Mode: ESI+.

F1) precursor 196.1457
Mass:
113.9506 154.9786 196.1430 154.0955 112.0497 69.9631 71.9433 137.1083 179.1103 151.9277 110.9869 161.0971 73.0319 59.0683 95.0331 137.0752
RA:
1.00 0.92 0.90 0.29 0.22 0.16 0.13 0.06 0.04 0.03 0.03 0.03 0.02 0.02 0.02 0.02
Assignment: Low-mass fragments fit 137.1083 C8H13N2+. Retention time: 18.6 min.

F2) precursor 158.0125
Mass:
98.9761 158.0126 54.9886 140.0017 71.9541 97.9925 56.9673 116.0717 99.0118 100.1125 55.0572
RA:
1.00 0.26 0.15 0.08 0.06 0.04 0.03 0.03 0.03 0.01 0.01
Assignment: Reads as inorganic or metal-containing ion. Confidence 0.80. Retention time: 18.5 min.

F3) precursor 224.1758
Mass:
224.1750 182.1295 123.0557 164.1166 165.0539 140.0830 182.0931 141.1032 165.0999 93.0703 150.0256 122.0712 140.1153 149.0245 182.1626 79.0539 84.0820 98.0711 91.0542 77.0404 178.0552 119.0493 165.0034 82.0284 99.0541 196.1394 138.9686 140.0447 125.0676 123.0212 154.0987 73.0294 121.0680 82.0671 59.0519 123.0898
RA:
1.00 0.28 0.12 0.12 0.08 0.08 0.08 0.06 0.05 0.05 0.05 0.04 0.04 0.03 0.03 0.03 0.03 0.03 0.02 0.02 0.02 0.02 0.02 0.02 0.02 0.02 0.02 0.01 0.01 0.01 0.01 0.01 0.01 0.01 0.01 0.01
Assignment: [M+H]+ of C12H21N3O; best candidate, uncertain: N-hexyl-1,5-dimethylpyrazole-3-carboxamide, CCCCCCNC(=O)c1cc(C)n(C)n1. Confidence 0.56. Retention time: 18.4 min.
Possible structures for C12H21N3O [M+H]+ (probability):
- N-hexyl-1,5-dimethylpyrazole-3-carboxamide, CCCCCCNC(=O)c1cc(C)n(C)n1 (0.56)
- other (0.44)
Assigned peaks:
- 79.0539 C6H7+
- 82.0284 C4H4NO+
- 91.0542 C7H7+
- 93.0703 C7H9+
- 98.0711 C4H8N3+
- 119.0493 C8H7O+
- 122.0712 C6H8N3+
- 123.0557 C6H7N2O+
- 140.0830 C6H10N3O+ (C6H12 lost)
- 141.1032 C7H13N2O+ (C5H9N lost)
- 154.0987 C7H12N3O+ (C5H10 lost)
- 182.1295 C9H16N3O+ (C3H6 lost)
- 224.1750 C12H22N3O+ precursor

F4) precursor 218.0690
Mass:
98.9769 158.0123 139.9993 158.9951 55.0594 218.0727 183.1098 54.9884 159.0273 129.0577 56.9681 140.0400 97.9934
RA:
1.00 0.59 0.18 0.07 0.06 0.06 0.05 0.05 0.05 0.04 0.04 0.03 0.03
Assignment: Reads as calcium adduct ion (CaC7H16NO4+). Confidence 0.62. Retention time: 18.4 min.

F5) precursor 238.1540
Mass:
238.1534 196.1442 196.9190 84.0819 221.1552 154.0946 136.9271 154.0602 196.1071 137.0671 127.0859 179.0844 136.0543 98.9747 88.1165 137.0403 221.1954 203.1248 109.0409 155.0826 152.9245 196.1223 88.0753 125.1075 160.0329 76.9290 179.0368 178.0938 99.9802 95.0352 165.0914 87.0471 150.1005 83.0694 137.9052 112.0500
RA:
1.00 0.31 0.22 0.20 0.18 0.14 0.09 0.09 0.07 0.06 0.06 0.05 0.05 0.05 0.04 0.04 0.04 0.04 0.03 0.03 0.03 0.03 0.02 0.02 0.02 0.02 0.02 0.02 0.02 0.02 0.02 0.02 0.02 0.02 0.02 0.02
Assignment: Mass differences fit C2H2O to 196.1442, C3H6 to 196.1071. Low-mass fragments fit 125.1075 C7H13N2+, 112.0500 C4H6N3O+, 88.0753 C4H10NO+, 84.0819 C5H10N+. Retention time: 18.6 min.

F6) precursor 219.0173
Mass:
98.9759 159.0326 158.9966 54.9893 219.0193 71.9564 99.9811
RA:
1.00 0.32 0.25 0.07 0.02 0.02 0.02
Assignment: Reads as metal adduct ion. Confidence 0.66. Retention time: 18.4 min.

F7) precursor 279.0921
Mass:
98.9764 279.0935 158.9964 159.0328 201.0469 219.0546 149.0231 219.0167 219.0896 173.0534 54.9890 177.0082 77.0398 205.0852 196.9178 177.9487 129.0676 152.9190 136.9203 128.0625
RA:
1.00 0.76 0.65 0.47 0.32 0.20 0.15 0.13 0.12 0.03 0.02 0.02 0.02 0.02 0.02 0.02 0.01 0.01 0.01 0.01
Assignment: Composition C18H16OP+; not identified further. Much of the strong signal is not assigned to this ion. Retention time: 18.4 min.

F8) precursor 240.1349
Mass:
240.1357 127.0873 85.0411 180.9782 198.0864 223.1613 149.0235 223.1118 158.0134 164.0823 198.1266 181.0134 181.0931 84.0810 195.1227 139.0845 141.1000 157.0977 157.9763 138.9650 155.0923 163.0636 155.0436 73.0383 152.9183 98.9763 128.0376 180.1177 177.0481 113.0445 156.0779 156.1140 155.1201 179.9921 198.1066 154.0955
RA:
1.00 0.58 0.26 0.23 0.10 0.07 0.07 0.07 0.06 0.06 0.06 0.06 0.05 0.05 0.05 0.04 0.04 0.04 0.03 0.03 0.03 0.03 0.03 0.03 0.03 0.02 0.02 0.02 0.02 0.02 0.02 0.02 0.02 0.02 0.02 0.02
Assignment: Low-mass fragments fit 127.0873 C6H11N2O+, 84.0810 C5H10N+. Retention time: 18.6 min.

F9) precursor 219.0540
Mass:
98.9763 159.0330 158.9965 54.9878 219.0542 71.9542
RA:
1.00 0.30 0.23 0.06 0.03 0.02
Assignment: Reads as metal adduct ion. Confidence 0.60. Retention time: 18.8 min.

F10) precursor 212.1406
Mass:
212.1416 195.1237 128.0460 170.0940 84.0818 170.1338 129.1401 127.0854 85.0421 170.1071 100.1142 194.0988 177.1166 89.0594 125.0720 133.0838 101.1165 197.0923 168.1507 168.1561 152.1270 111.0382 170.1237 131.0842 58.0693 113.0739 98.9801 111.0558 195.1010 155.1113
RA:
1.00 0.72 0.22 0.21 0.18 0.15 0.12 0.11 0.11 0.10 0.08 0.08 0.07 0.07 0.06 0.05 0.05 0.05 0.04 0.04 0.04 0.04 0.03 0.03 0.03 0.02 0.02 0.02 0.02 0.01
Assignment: Mass differences fit C3H6 to 170.0940. Low-mass fragments fit 125.0720 C6H9N2O+, 89.0594 C4H9O2+, 84.0818 C5H10N+. Retention time: 18.5 min.

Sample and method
Organism: Homo sapiens
Sample: treatment: rest; method: reversed-phase LC-MS, positive mode, QTOF; clinical group: scleroderma, low risk of PAH; material: plasma
Study: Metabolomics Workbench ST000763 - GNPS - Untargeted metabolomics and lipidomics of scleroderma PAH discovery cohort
